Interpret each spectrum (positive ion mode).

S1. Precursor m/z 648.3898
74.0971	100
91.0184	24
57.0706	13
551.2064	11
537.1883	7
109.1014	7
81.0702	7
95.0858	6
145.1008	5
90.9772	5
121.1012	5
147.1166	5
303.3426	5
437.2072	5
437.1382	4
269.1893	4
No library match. No confident formula. Small ions: 109.1014 C8H13+, 95.0858 C7H11+, 81.0702 C6H9+. RT 10.1 min.

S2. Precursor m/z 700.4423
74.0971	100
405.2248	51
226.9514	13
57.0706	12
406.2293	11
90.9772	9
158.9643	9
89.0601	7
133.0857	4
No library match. No confident formula. Small ions: 89.0601 C4H9O2+, 74.0971 C4H12N+. RT 10.1 min.

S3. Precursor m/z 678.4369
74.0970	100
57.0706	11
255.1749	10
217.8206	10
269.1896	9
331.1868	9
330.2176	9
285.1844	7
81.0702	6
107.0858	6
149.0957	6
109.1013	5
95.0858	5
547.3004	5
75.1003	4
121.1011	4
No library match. No confident formula. Small ions: 109.1013 C8H13+, 107.0858 C8H11+, 81.0702 C6H9+, 74.0970 C4H12N+. RT 10.1 min.

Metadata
Source given for the study: environmental samples
Instrument: Q Exactive HF
Preparation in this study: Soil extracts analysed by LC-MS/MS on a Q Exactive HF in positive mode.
Material: forest soil
Method: positive mode LC-MS/MS, Q Exactive HF
Setting: forest
Title: Tuebingen Forest Soil Meta-Metabolome
